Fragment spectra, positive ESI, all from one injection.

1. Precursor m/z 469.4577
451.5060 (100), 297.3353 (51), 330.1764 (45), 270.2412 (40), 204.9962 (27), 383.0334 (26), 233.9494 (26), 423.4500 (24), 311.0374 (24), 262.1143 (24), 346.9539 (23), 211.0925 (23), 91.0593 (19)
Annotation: Tentative composition C30H61O3+. A better scan would help confirm this. tR 61.5 min.

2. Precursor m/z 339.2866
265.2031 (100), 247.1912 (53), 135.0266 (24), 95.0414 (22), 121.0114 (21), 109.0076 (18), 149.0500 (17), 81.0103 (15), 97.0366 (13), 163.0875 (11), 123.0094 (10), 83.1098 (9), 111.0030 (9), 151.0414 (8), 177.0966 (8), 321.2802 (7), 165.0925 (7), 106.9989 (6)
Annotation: Composition C21H39O3+; not identified further. A better scan would help confirm this. Some main peaks are unassigned, so the spectrum may be mixed. tR 61.5 min.

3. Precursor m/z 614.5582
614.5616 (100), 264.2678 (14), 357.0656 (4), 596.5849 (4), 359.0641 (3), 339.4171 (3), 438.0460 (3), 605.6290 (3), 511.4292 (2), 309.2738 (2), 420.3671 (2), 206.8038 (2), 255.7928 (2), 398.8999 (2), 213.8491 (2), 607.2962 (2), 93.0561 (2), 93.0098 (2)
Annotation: Reads as inorganic or metal-containing ion. A better scan would help confirm this. (p = 0.78). tR 61.5 min.

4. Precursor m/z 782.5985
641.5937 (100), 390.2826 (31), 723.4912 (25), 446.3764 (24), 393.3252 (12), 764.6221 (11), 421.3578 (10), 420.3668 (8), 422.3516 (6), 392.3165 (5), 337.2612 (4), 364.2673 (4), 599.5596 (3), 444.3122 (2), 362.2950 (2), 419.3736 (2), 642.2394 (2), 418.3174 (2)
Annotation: Tentative composition C45H85NO7P+. tR 61.6 min.

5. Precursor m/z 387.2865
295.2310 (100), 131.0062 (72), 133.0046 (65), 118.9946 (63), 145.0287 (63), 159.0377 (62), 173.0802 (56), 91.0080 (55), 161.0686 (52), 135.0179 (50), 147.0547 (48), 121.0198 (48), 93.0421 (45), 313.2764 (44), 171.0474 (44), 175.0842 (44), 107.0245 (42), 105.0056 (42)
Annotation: Tentative composition C25H39O3+. Some main peaks are unassigned, so the spectrum may be mixed. tR 61.6 min.

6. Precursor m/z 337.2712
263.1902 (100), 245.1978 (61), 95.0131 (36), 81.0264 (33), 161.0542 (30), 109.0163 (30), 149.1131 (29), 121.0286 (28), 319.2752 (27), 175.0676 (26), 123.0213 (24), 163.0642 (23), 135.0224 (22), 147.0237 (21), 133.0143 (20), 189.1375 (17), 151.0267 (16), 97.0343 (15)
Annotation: Tentative composition C21H37O3+. Some main peaks are unassigned, so the spectrum may be mixed. tR 61.8 min.

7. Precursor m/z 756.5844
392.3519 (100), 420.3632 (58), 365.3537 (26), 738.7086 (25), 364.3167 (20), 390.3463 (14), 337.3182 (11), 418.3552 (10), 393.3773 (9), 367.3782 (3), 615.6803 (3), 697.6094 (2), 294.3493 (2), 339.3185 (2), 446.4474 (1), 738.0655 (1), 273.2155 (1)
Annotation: Composition C43H83NO7P+; not identified further. A better scan would help confirm this. tR 61.9 min.

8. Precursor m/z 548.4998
107.0485 (100, C7H7O+), 149.0591 (72, C9H9O2+), 163.1111 (12, C11H15O+), 167.0696 (11, C9H11O3+), 205.1221 (5, C13H17O2+), 219.1731 (2), 121.0641 (2), 241.7597 (2), 95.0847 (1), 95.0008 (1), 130.8644 (1), 433.9785 (1), 98.9689 (1), 262.1461 (1), 346.6832 (1), 421.7152 (1)
Annotation: [M+NH4]+ of C35H62O3; probably Irganox 1076, CCCCCCCCCCCCCCCCCCOC(=O)CCc1cc(C(C)(C)C)c(O)c(C(C)(C)C)c1 or a near isomer. Class: Fatty Acyls. (p = 0.81). tR 62.3 min.
Ranked candidates for C35H62O3 [M+NH4]+: Irganox 1076, CCCCCCCCCCCCCCCCCCOC(=O)CCc1cc(C(C)(C)C)c(O)c(C(C)(C)C)c1: 81%; other: 19%

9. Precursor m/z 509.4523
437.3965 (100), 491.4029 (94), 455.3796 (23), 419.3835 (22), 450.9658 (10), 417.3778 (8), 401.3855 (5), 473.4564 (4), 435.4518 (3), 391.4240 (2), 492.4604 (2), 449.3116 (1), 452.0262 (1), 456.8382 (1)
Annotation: Tentative composition C32H61O4+. A better scan would help confirm this. Some main peaks are unassigned, so the spectrum may be mixed. tR 62.3 min.

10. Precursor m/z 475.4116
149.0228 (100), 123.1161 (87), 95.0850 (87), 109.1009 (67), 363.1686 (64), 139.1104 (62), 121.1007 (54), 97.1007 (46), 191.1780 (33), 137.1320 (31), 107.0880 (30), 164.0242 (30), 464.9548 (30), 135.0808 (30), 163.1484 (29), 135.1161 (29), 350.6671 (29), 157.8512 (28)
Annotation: Tentative composition C31H55O3+. tR 62.4 min.

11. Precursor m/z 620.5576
620.5574 (100, C39H74NO4+ (precursor)), 264.2673 (43, C18H34N+), 265.2517 (34, C18H33O+), 321.3134 (23, C22H41O+), 602.6292 (21), 282.2775 (11, C18H36NO+), 433.1534 (10), 252.2661 (9), 123.1171 (9, C9H15+), 109.1007 (8, C8H13+), 95.0848 (8, C7H11+), 97.1007 (8, C7H13+), 137.1327 (6, C10H17+), 267.2867 (6), 266.2817 (6), 286.3208 (5), 162.8613 (5), 521.5659 (5)
Annotation: A weak lead: Cer 39:3;O3, C39H73NO4, [M+H]+. (p = 0.55). tR 62.4 min.

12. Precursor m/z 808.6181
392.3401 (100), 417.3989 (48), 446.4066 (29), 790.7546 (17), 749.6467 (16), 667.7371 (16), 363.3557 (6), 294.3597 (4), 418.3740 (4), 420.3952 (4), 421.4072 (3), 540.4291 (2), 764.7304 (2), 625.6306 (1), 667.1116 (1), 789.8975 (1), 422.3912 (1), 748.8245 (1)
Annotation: Composition C47H87NO7P+; not identified further. A better scan would help confirm this. tR 62.5 min.

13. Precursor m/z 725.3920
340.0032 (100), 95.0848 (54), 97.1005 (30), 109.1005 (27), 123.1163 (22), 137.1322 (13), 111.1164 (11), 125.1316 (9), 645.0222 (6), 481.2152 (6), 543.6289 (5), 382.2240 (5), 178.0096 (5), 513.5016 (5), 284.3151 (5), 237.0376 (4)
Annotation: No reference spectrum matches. Formula: undetermined. Small ions: 137.1322 C10H17+, 125.1316 C9H17+, 123.1163 C9H15+, 111.1164 C8H15+, 109.1005 C8H13+, 97.1005 C7H13+, 95.0848 C7H11+. tR 62.5 min.

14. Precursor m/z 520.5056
256.2626 (100, C16H34NO+), 282.2780 (31, C18H36NO+), 284.2936 (25, C18H38NO+), 265.2517 (12, C18H33O+), 247.2411 (10, C18H31+), 254.2472 (8, C16H32NO+), 264.2676 (6, C18H34N+), 149.1321 (3), 135.1163 (3), 97.1005 (3), 237.2204 (3), 95.0849 (3), 109.1007 (3), 219.2100 (3), 111.1163 (2), 163.1478 (2), 121.1007 (2), 502.4940 (2)
Annotation: [M+H]+ of C34H65NO2; a weak lead is N-hexadecanoyloctadec-9-enamide, CCCCCCCCC=CCCCCCCCC(=O)NC(=O)CCCCCCCCCCCCCCC or something close to it. Class: Fatty Acyls. (p = 0.61). tR 62.6 min.
Ranked candidates for C34H65NO2 [M+H]+: N-hexadecanoyloctadec-9-enamide, CCCCCCCCC=CCCCCCCCC(=O)NC(=O)CCCCCCCCCCCCCCC: 61%; other: 39%

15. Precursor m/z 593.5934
310.3097 (100, C20H40NO+), 327.3362 (38, C20H43N2O+), 309.3264 (22, C20H41N2+), 311.3127 (20), 328.3395 (8), 312.3163 (1)
Annotation: [M+H]+ of C38H76N2O2; probably CCCCCCCCCCCCCCCCCC(=O)NCCNC(=O)CCCCCCCCCCCCCCCCC or a near isomer. Class: Fatty Acyls. (p = 0.75). tR 62.8 min.
Ranked candidates for C38H76N2O2 [M+H]+: CCCCCCCCCCCCCCCCCC(=O)NCCNC(=O)CCCCCCCCCCCCCCCCC: 75%; other: 25%

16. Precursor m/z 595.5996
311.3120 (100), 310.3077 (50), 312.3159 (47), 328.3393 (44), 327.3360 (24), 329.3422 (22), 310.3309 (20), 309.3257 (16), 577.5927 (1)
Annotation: Tentative composition C38H77N2O2+. What was isolated is the M+2 isotope of that ion. tR 62.9 min.

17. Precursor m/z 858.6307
474.4327 (100), 385.3075 (18, C26H41O2+), 840.6785 (12), 717.6987 (3)
Annotation: Composition C51H89NO7P+; not identified further. Class: Glycerophospholipids. A better scan would help confirm this. (p = 0.96). tR 63.0 min.

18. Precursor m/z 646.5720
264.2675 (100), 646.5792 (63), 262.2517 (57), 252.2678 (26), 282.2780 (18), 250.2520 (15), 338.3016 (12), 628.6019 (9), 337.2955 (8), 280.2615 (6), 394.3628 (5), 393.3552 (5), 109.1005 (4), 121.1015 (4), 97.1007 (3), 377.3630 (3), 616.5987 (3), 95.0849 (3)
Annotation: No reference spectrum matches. Ranked ion formulas (unconfirmed): C41H76NO4+, score 0.80. Under C41H76NO4+: assigned ions: 282.2780 C18H36NO+, 280.2615 C18H34NO+, 264.2675 C18H34N+, 262.2517 C18H32N+, 252.2678 C17H34N+, 250.2520 C17H32N+. tR 63.1 min.

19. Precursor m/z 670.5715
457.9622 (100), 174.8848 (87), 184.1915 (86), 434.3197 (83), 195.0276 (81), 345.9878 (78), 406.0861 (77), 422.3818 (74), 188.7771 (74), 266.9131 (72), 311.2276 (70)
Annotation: Tentative composition C43H76NO4+. A better scan would help confirm this. tR 63.2 min.

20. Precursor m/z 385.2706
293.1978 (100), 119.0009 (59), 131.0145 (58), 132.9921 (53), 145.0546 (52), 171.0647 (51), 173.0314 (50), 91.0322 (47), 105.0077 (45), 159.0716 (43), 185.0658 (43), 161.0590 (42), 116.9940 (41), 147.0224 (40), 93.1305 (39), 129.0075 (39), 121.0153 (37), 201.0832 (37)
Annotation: Composition C25H37O3+; not identified further. A better scan would help confirm this. Some main peaks are unassigned, so the spectrum may be mixed. tR 63.2 min.

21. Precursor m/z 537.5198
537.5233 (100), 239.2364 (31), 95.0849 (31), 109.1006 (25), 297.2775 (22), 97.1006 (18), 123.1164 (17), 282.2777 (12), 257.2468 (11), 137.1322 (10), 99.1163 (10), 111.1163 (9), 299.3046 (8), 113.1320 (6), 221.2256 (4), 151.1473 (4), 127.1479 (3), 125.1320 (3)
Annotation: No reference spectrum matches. Ranked ion formulas (unconfirmed): C35H69O3+, score 0.83. The first would be C35H68O3 as [M+H]+. Under C35H69O3+: fragment formulas: 297.2775 C19H37O2+, 257.2468 C16H33O2+, 239.2364 C16H31O+, 221.2256 C16H29+, 151.1473 C11H19+, 137.1322 C10H17+, 127.1479 C9H19+, 125.1320 C9H17+, 123.1164 C9H15+, 113.1320 C8H17+, 111.1163 C8H15+, 109.1006 C8H13+, 99.1163 C7H15+, 97.1006 C7H13+, 95.0849 C7H11+. tR 63.4 min.

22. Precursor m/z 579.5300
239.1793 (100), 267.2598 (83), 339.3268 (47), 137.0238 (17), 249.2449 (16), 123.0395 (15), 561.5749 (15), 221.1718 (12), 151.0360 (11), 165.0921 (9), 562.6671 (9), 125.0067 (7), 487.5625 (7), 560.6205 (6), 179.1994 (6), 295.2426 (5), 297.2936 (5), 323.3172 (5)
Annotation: Composition C37H71O4+; not identified further. A better scan would help confirm this. tR 63.4 min.

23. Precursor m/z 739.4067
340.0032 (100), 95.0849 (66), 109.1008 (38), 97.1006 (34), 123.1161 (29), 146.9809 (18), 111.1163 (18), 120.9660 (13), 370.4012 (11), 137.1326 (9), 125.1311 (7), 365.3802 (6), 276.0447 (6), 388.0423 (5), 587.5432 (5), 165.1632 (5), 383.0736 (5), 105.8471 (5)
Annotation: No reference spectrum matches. Formula: undetermined. Small ions: 165.1632 C12H21+, 137.1326 C10H17+, 123.1161 C9H15+, 111.1163 C8H15+, 109.1008 C8H13+, 97.1006 C7H13+, 95.0849 C7H11+. tR 63.4 min.

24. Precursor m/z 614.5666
264.2675 (100, C18H34N+), 551.5972 (9), 392.3831 (8), 266.2827 (6, C18H36N+), 558.4213 (6), 292.2995 (4, C20H38N+), 123.0418 (4), 488.4715 (4), 338.0397 (4), 111.9012 (3), 477.4196 (3), 316.0968 (3), 339.8315 (3), 194.0014 (3), 466.9627 (3), 284.0065 (3)
Annotation: Composition C37H76NO5+; not identified further. Class: Glycerolipids. A better scan would help confirm this. (p = 0.92). tR 63.5 min.

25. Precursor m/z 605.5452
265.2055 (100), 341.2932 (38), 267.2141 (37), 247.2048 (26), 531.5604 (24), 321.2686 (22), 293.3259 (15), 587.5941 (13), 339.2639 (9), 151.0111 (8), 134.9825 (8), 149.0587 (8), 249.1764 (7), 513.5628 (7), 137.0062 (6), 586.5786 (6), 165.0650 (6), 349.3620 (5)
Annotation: Tentative composition C39H73O4+. A better scan would help confirm this. tR 63.6 min.

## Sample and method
Organism or sample type: Homo sapiens
MS platform: LTQ Orbitrap Velos
Study design: Human Calu-3 2B4 lung cells were mock-treated or infected with MERS-CoV variants (icMERS, RFP-reporter, and deletion mutants delta16, delta35, delta4b) and sampled over a time course. Lipid extracts were analysed to study the host lipidome response to infection.
Time: 24 hours
Treatment: MERS-CoV delta4b mutant infection
Material: Calu-3 2B4 cells
Method: lipidomics, positive mode
Title: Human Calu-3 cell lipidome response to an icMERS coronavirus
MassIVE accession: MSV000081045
